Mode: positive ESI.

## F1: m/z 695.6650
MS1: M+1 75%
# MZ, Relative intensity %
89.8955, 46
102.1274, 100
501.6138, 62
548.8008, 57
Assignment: Reads as inorganic or metal-containing ion. Estimated probability 0.65. RT = 17.2 min Collision energy 30.

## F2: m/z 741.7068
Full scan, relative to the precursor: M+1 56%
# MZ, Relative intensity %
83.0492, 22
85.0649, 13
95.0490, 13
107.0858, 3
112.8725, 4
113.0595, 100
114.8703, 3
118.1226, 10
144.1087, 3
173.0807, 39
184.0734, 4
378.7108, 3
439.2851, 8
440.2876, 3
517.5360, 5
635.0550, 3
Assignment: Formula candidates: C45H93N2O5+ (65% of fragment height). Assuming C45H93N2O5+: main product ions: 173.0807 C8H13O4+, 118.1226 C6H16NO+, 113.0595 C6H9O2+, 95.0490 C6H7O+, 85.0649 C5H9O+, 83.0492 C5H7O+. RT = 17.2 min Collision energy 30.

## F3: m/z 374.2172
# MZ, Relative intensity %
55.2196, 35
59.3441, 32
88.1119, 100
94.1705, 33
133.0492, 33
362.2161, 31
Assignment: Ion formula probably C18H32NO7+. Estimated probability 0.85. The spectrum may be mixed. RT = 17.3 min Collision energy 30.
Annotated peaks: m/z 88.1119 C5H14N+; m/z 133.0492 C5H9O4+

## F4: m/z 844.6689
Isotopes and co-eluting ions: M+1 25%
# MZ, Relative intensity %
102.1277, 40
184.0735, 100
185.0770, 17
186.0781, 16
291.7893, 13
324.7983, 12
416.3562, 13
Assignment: Probably PC 40:2, C48H92NO8P, as [M+H]+. What was isolated is the M+2 isotope of that ion. Estimated probability 0.76. RT = 17.3 min Collision energy 30.

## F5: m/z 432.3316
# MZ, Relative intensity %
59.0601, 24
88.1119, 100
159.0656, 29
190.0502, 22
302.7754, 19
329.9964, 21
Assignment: Low-mass fragments fit 88.1119 C5H14N+, 59.0601 C2H7N2+. The spectrum may be mixed. RT = 17.3 min Collision energy 30.

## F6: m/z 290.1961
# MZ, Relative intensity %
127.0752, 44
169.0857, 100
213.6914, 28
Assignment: Ion formula probably C14H28NO5+. This scan alone may not settle the call. Some main peaks are unassigned, so the spectrum may be mixed. The spectrum may be mixed. RT = 17.3 min Collision energy 30.

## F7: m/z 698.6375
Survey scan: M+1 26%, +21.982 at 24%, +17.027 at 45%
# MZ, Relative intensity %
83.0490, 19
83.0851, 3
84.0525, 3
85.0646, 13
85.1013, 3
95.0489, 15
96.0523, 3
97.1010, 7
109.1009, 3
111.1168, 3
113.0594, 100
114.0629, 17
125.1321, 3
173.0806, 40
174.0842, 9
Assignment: Low-mass fragments fit 173.0806 C8H13O4+, 113.0594 C6H9O2+, 97.1010 C7H13+, 95.0489 C6H7O+, 85.0646 C5H9O+, 83.0490 C5H7O+. RT = 17.3 min Collision energy 30.

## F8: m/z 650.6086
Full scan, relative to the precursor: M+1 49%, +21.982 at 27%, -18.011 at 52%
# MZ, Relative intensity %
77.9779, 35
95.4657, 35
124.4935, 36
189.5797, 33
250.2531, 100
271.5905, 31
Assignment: The ion is C41H80NO4+. This scan alone may not settle the call. Some main peaks are unassigned, so the spectrum may be mixed. RT = 17.4 min Collision energy 30.

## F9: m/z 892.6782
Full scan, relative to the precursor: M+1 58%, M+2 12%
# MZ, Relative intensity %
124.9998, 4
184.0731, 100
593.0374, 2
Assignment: Ion C52H95NO8P+, likely [M+H]+ of C52H94NO8P; structure open. Class: Glycerophospholipids. Estimated probability 0.78. RT = 17.4 min Collision energy 30.
Annotated peaks: m/z 184.0731 C5H15NO4P+

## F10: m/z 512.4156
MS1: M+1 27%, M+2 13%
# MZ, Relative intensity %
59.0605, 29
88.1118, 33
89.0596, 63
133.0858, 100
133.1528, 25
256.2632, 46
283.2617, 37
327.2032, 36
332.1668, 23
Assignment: Ion formula probably C26H58NO8+. Estimated probability 0.89. RT = 17.4 min Collision energy 30.
Annotated peaks: m/z 89.0596 C4H9O2+; m/z 133.0858 C6H13O3+; m/z 256.2632 C16H34NO+

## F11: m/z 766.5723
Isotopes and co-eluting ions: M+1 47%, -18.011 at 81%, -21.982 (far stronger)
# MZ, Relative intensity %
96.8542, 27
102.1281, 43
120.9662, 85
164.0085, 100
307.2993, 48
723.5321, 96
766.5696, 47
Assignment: Ion formula probably C42H82NNaO7P+. This scan alone may not settle the call. RT = 17.4 min Collision energy 30.

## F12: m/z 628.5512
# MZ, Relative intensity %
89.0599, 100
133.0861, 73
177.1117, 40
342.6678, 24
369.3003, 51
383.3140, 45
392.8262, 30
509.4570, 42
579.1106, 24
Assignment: Low-mass fragments fit 133.0861 C6H13O3+, 89.0599 C4H9O2+. Commonly read as 133.0861 (polyethylene glycol unit), 89.0599 (polyethylene glycol unit), though other structures fit. The spectrum may be mixed. RT = 17.5 min Collision energy 30.

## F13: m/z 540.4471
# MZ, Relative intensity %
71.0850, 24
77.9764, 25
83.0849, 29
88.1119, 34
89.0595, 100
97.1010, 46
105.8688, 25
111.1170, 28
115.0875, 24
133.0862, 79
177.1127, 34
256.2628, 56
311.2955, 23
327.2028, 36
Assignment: Ion formula probably C28H62NO8+. Estimated probability 0.69. The spectrum may be mixed. RT = 17.5 min Collision energy 30.
Annotated peaks: m/z 71.0850 C5H11+; m/z 83.0849 C6H11+; m/z 97.1010 C7H13+; m/z 111.1170 C8H15+; m/z 256.2628 C16H34NO+

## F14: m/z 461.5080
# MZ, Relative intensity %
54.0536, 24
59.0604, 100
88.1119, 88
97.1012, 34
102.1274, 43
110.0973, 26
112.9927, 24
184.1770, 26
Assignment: Low-mass fragments fit 102.1274 C6H16N+, 97.1012 C7H13+, 88.1119 C5H14N+, 59.0604 C2H7N2+. The spectrum may be mixed. RT = 17.5 min Collision energy 30.

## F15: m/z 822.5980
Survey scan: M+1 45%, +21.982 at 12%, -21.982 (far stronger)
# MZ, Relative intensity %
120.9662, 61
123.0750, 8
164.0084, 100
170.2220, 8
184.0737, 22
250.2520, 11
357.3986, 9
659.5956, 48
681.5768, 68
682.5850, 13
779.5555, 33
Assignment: Ion formula probably C45H86NNaO8P+. Class: Glycerophospholipids. Estimated probability 0.88. RT = 17.5 min Collision energy 30.
Annotated peaks: m/z 164.0084 C2H8NNaO4P+; m/z 250.2520 C17H32N+; m/z 659.5956 C43H79O4+; m/z 681.5768 C43H78NaO4+; m/z 682.5850 C39H82NNaO4P+; m/z 779.5555 C43H81NaO8P+ (C2H5N lost)

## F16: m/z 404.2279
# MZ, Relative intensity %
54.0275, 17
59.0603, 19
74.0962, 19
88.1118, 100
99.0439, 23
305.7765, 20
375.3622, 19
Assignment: Low-mass fragments fit 99.0439 C5H7O2+, 88.1118 C5H14N+, 74.0962 C4H12N+, 59.0603 C2H7N2+. The spectrum may be mixed. RT = 17.5 min Collision energy 30.

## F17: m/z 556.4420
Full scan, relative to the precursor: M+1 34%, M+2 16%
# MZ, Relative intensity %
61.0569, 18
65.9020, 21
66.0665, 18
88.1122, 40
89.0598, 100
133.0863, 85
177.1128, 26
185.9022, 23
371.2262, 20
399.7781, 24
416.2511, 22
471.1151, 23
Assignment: The ion is C28H62NO9+. This scan alone may not settle the call. Estimated probability 0.95. RT = 17.5 min Collision energy 30.
Annotated peaks: m/z 89.0598 C4H9O2+; m/z 133.0863 C6H13O3+; m/z 371.2262 C16H35O9+

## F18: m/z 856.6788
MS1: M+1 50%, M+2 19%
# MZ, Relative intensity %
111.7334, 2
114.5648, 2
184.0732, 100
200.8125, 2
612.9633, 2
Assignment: Ion C49H95NO8P+, likely [M+H]+ of C49H94NO8P; structure open. Class: Glycerophospholipids. Estimated probability 0.82. RT = 17.6 min Collision energy 30.
Annotated peaks: m/z 184.0732 C5H15NO4P+

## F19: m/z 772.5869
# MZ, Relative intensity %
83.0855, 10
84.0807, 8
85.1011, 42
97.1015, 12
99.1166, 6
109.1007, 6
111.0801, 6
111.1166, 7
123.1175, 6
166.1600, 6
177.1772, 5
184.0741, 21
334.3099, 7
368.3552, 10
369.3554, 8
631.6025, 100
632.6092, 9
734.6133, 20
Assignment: Low-mass fragments fit 111.1166 C8H15+, 111.0801 C7H11O+, 109.1007 C8H13+, 99.1166 C7H15+, 85.1011 C6H13+, 84.0807 C5H10N+, 83.0855 C6H11+. The spectrum may be mixed. RT = 17.6 min Collision energy 30.

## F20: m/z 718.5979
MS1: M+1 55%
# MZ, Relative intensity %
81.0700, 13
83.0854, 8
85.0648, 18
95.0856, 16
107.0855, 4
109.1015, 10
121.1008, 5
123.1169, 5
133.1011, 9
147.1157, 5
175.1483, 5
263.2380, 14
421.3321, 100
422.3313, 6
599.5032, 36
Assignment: The ion is C44H80NO6+. RT = 17.6 min Collision energy 30.

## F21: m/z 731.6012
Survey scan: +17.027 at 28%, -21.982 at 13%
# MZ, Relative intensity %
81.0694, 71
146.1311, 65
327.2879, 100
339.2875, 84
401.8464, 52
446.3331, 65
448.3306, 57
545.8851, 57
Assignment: The ion is C45H80NO6+. What was isolated is the M+1 isotope of that ion. RT = 17.6 min Collision energy 30.

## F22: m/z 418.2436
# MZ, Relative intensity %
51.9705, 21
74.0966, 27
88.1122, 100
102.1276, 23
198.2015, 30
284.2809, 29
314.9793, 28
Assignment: Low-mass fragments fit 102.1276 C6H16N+, 88.1122 C5H14N+, 74.0966 C4H12N+. The spectrum may be mixed. RT = 17.7 min Collision energy 30.

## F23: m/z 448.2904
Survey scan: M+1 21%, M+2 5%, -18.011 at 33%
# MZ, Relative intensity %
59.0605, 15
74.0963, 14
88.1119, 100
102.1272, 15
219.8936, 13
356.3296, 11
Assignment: Low-mass fragments fit 102.1272 C6H16N+, 88.1119 C5H14N+, 74.0963 C4H12N+, 59.0605 C2H7N2+. RT = 17.7 min Collision energy 30.

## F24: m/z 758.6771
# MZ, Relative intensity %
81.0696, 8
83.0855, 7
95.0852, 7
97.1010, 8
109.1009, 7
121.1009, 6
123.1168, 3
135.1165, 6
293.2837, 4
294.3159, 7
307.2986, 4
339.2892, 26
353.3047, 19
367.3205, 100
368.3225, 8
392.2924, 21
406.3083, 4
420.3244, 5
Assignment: Low-mass fragments fit 135.1165 C10H15+, 121.1009 C9H13+, 109.1009 C8H13+, 97.1010 C7H13+, 95.0852 C7H11+, 83.0855 C6H11+, 81.0696 C6H9+. The spectrum may be mixed. RT = 17.7 min Collision energy 30.

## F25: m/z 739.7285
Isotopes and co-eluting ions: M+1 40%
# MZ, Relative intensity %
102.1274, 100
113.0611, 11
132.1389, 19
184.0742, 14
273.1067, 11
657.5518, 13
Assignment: Formula candidates: C46H95N2O4+ (35% of fragment height). Low-mass fragments fit 102.1274 C6H16N+. RT = 17.8 min Collision energy 30.

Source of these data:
Source: Caenorhabditis elegans
Instrument: Thermo Orbitrap ID-X Tribrid
Sample metadata: genotype: wild type; medium: NGM plates with OP50, 51 mM NaCl; material: whole worms (day 1 adults); method: positive mode lipidomics, C18; time: day 1 adult; chromatography: Reversed phase; Thermo Accucore Vanquish C18+ UHPLC (100 x 2.1mm, 1.5um)
Dataset: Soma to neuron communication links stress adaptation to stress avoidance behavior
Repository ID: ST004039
